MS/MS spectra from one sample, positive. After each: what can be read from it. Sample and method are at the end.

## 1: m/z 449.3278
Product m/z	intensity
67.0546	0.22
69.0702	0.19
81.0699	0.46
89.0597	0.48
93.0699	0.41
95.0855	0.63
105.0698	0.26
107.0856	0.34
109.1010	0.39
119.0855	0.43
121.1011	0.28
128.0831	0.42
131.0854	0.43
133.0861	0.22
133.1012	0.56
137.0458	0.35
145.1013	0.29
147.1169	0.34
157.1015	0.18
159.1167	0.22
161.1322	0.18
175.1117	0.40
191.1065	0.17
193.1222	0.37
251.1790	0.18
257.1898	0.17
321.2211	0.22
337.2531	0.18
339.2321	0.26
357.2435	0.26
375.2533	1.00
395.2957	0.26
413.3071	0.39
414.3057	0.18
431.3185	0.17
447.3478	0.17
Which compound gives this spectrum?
The ion is C27H45O5+. This scan alone may not settle the call. Confidence 0.95. RT 271 s.
Annotated peaks: 413.3071: C27H41O3+ loss of 2 H2O; 395.2957: C27H39O2+ loss of 3 H2O; 375.2533: C23H35O4+ loss of C4H10O; 337.2531: C24H33O+; 257.1898: C18H25O+; 193.1222: C12H17O2+; 191.1065: C12H15O2+; 175.1117: C12H15O+; 161.1322: C12H17+; 159.1167: C12H15+; 157.1015: C12H13+; 147.1169: C11H15+; 145.1013: C11H13+; 131.0854: C10H11+; 121.1011: C9H13+; 119.0855: C9H11+; 109.1010: C8H13+; 107.0856: C8H11+; 105.0698: C8H9+; 95.0855: C7H11+; 93.0699: C7H9+; 81.0699: C6H9+; 69.0702: C5H9+; 67.0546: C5H7+

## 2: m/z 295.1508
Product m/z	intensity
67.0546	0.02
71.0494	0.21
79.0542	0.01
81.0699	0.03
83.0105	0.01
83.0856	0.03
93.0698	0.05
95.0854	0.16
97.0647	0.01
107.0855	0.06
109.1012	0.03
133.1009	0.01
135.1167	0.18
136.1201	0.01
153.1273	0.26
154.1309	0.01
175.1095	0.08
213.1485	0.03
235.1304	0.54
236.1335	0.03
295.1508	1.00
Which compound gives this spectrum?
Likely formula C14H24O5 ([M+Na]+, ion C14H24NaO5+). This scan alone may not settle the call. Confidence 0.83. RT 271 s.
Annotated peaks: 295.1508: C14H24NaO5+ (precursor); 235.1304: C12H20NaO3+ loss of C2H4O2; 213.1485: C12H21O3+ loss of C2H3NaO2; 175.1095: C10H16NaO+; 153.1273: C10H17O+; 135.1167: C10H15+; 109.1012: C8H13+; 107.0855: C8H11+; 95.0854: C7H11+; 93.0698: C7H9+; 83.0856: C6H11+; 81.0699: C6H9+; 71.0494: C4H7O+

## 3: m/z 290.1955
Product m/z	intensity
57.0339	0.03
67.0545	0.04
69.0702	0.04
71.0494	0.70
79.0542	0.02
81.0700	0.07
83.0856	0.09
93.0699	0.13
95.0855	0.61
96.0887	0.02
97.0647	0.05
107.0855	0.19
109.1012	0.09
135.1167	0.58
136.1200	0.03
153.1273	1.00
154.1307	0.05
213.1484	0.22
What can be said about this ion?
Likely formula C14H24O5 ([M+NH4]+, ion C14H28NO5+). Confidence 0.83. RT 271 s.
Annotated peaks: 213.1484: C12H21O3+ loss of C2H7NO2; 153.1273: C10H17O+; 135.1167: C10H15+; 109.1012: C8H13+; 107.0855: C8H11+; 97.0647: C6H9O+; 95.0855: C7H11+; 93.0699: C7H9+; 83.0856: C6H11+; 81.0700: C6H9+; 71.0494: C4H7O+; 67.0545: C5H7+

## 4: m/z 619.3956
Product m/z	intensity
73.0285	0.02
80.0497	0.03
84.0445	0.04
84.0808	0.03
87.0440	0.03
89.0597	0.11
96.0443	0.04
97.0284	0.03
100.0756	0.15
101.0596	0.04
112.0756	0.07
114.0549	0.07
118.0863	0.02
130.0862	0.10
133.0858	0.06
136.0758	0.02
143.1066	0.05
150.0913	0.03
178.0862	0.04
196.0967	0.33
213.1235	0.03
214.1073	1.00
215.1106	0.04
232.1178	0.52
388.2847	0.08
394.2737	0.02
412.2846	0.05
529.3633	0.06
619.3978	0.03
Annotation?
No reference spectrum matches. Formula candidates: C34H55N2O8+ (97% of fragment height). Fragments with one fitting formula: 114.0549 C5H8NO2+, 89.0597 C4H9O2+. RT 271 s.

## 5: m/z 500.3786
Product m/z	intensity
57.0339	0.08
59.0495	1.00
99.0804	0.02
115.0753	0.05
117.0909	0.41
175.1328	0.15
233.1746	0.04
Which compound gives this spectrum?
Likely PPG (8), CC(O)COC(C)COC(C)COC(C)COC(C)COC(C)COC(C)COC(C)CO (C24H50O9, [M+NH4]+). Confidence 0.72. RT 272 s.
Annotated peaks: 233.1746: C12H25O4+; 175.1328: C9H19O3+; 117.0909: C6H13O2+; 115.0753: C6H11O2+; 59.0495: C3H7O+; 57.0339: C3H5O+
Ranked candidates for C24H50O9 [M+NH4]+: 72% PPG (8), CC(O)COC(C)COC(C)COC(C)COC(C)COC(C)COC(C)COC(C)CO; 6% CC(O)COC(C)COC(C)COC(C)COCC(C)OCC(C)OCC(C)OCC(C)O; 22% other

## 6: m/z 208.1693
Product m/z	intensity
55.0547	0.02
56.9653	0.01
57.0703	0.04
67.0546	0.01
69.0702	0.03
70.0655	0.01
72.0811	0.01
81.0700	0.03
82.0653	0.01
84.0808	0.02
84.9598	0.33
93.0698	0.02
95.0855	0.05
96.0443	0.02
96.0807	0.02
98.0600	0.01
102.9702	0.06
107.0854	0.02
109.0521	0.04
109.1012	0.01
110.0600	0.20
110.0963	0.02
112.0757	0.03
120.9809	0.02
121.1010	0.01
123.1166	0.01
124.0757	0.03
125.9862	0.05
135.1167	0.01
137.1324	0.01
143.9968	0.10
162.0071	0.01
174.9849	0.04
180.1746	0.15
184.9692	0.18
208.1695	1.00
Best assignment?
Likely formula C13H21NO ([M+H]+, ion C13H22NO+). RT 272 s.

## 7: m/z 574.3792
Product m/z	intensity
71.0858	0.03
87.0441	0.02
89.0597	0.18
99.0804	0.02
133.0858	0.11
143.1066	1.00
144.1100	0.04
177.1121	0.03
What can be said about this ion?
Likely CCCCCC(=O)OCCOCCOCCOCCOCCOCCOCCOCCOCCOCCO (C26H52O12, [M+NH4]+). Class: Fatty Acyls. Confidence 0.73. RT 272 s.
Annotated peaks: 143.1066: C8H15O2+ (piece *CCOC(=O)CCCCC); 89.0597: C4H9O2+ (piece *CCOCCO)
Ranked candidates for C26H52O12 [M+NH4]+: 73% CCCCCC(=O)OCCOCCOCCOCCOCCOCCOCCOCCOCCOCCO; 27% other

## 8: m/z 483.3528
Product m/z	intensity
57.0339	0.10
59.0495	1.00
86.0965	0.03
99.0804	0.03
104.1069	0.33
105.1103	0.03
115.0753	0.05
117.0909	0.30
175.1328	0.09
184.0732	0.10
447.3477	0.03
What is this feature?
Likely formula C24H50O9 ([M+H]+, ion C24H51O9+). Class: Organooxygen compounds. Confidence 0.84. RT 272 s.
Annotated peaks: 175.1328: C9H19O3+; 117.0909: C6H13O2+; 115.0753: C6H11O2+; 59.0495: C3H7O+; 57.0339: C3H5O+
Ranked candidates for C24H50O9 [M+H]+: 30% PPG (8), CC(O)COC(C)COC(C)COC(C)COC(C)COC(C)COC(C)COC(C)CO; 9% CC(O)COC(C)COC(C)COC(C)COCC(C)OCC(C)OCC(C)OCC(C)O; 61% other

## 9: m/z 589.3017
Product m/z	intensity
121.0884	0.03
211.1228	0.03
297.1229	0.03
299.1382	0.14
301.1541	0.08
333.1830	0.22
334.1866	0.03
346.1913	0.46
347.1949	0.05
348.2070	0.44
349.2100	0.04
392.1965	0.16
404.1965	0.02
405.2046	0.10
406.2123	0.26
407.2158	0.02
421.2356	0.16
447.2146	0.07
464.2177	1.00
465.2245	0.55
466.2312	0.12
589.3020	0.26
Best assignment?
Likely formula C33H40N4O6 ([M+H]+, ion C33H41N4O6+). Class: Tetrapyrroles and derivatives. Confidence 0.84. RT 273 s.
Annotated peaks: 589.3020: C33H41N4O6+ (precursor); 466.2312: C26H32N3O5+; 464.2177: C26H30N3O5+; 406.2123: C24H28N3O3+; 392.1965: C23H26N3O3+; 348.2070: C22H26N3O+; 346.1913: C22H24N3O+; 301.1541: C17H21N2O3+; 299.1382: C17H19N2O3+
Ranked candidates for C33H40N4O6 [M+H]+: 10% CC=C1C(=CC2=NC(=Cc3[nH]c(CC4NC(=O)C(CC)=C4C)c(C)c3CCC(=O)O)C(CCC(=O)O)=C2C)NC(=O)C1C (in silico); 90% other

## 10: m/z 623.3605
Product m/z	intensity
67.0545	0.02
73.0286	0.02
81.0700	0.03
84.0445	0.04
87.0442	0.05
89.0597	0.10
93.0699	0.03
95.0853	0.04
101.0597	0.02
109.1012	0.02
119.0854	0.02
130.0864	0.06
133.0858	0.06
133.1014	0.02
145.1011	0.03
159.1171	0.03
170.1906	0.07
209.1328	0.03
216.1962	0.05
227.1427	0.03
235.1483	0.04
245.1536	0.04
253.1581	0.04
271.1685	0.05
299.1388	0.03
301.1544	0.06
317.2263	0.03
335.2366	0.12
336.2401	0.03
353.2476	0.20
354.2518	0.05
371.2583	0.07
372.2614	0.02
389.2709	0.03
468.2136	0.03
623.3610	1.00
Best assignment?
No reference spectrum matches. No formula scored well. Fragments with one fitting formula: 170.1906 C11H24N+, 159.1171 C12H15+, 145.1011 C11H13+, 130.0864 C6H12NO2+, 119.0854 C9H11+, 109.1012 C8H13+, 95.0853 C7H11+, 93.0699 C7H9+, 89.0597 C4H9O2+, 87.0442 C4H7O2+, 84.0445 C4H6NO+, 81.0700 C6H9+, 73.0286 C3H5O2+, 67.0545 C5H7+. RT 274 s.

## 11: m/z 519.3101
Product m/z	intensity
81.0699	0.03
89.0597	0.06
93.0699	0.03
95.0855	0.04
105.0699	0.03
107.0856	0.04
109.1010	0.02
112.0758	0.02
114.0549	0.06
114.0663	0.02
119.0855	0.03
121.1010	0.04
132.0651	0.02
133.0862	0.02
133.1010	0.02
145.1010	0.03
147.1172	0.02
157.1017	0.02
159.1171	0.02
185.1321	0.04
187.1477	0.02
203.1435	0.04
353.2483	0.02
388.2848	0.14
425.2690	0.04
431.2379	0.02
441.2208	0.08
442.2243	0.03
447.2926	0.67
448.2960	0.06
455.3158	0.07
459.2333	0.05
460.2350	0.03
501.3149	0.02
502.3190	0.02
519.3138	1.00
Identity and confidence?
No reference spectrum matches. No formula scored well. Fragments with one fitting formula: 121.1010 C9H13+, 114.0549 C5H8NO2+, 107.0856 C8H11+, 95.0855 C7H11+, 89.0597 C4H9O2+. RT 274 s.

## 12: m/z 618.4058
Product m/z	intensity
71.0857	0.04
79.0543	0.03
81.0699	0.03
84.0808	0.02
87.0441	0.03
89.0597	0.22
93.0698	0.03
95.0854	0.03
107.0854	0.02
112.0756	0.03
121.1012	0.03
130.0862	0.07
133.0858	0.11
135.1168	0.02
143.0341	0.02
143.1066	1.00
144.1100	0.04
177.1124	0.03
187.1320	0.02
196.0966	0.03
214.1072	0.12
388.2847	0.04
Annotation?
Tentatively CCCCCC(=O)OCCOCCOCCOCCOCCOCCOCCOCCOCCOCCOCCO (C28H56O13, [M+NH4]+). Confidence 0.69. RT 274 s.
Annotated peaks: 214.1072: C10H16NO4+; 143.1066: C8H15O2+; 89.0597: C4H9O2+
Ranked candidates for C28H56O13 [M+NH4]+: 69% CCCCCC(=O)OCCOCCOCCOCCOCCOCCOCCOCCOCCOCCOCCO; 3% CCC(C)(C)C(=O)OCCOCCOCCOCCOCCOCCOCCOCCOCCOCCOCCO; 28% other

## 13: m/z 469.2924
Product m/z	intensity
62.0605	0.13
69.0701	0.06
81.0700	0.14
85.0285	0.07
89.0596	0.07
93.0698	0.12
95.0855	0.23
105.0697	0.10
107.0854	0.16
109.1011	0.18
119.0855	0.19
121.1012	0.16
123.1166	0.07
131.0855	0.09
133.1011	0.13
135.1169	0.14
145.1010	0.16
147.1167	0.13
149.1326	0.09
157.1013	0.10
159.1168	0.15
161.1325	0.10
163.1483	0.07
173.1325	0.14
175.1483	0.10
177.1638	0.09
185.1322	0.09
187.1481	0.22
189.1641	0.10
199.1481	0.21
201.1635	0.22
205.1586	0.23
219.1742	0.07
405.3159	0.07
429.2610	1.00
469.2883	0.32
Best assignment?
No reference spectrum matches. No formula scored well. Fragments with one fitting formula: 173.1325 C13H17+, 163.1483 C12H19+, 161.1325 C12H17+, 159.1168 C12H15+, 157.1013 C12H13+, 149.1326 C11H17+, 147.1167 C11H15+, 145.1010 C11H13+, 135.1169 C10H15+, 131.0855 C10H11+, 123.1166 C9H15+, 121.1012 C9H13+, 119.0855 C9H11+, 109.1011 C8H13+, 107.0854 C8H11+, 105.0697 C8H9+, 95.0855 C7H11+, 93.0698 C7H9+, 89.0596 C4H9O2+, 85.0285 C4H5O2+, 81.0700 C6H9+, 69.0701 C5H9+, 62.0605 C2H8NO+. RT 275 s.

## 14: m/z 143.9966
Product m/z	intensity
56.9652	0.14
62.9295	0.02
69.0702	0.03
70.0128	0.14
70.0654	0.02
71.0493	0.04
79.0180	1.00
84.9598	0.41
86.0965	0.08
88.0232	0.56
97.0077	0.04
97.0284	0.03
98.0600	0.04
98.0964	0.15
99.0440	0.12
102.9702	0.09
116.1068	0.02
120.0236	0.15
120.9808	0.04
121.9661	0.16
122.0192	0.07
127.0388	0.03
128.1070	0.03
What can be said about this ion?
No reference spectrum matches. No formula scored well. Fragments with one fitting formula: 79.0180 C5H3O+. RT 275 s.

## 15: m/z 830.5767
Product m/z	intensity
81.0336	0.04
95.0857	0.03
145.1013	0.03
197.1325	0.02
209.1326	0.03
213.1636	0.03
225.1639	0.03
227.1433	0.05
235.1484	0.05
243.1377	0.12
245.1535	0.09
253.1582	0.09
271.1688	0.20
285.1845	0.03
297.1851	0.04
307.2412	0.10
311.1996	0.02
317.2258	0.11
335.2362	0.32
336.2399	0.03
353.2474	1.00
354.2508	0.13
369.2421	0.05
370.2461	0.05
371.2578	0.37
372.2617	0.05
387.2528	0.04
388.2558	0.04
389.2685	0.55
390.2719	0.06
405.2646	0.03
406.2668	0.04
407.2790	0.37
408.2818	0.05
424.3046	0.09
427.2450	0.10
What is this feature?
[2M+NH4]+ of C24H38O5; a weak lead is CC(CCC(=O)O)C1CCC2C3C(O)C(=O)C4CC(O)CCC4(C)C3CCC12C or something close to it. Another ion of the same compound would help confirm this. Confidence 0.50. RT 276 s.
Annotated peaks: 424.3046: C24H42NO5+; 407.2790: C24H39O5+; 389.2685: C24H37O4+; 387.2528: C24H35O4+; 371.2578: C24H35O3+; 369.2421: C24H33O3+; 353.2474: C24H33O2+; 335.2362: C24H31O+; 317.2258: C24H29+; 307.2412: C23H31+; 297.1851: C20H25O2+; 271.1688: C18H23O2+; 253.1582: C18H21O+; 245.1535: C16H21O2+; 243.1377: C16H19O2+; 235.1484: C18H19+; 227.1433: C16H19O+; 81.0336: C5H5O+

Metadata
Organism or sample type: Homo sapiens
Instrument: Q Exactive
Study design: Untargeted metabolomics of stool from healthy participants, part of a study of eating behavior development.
Sample: extract: ethanol-water (9:1); clinical group: healthy; method: C18 RP-UHPLC, Q Exactive, positive mode; material: stool
Dataset: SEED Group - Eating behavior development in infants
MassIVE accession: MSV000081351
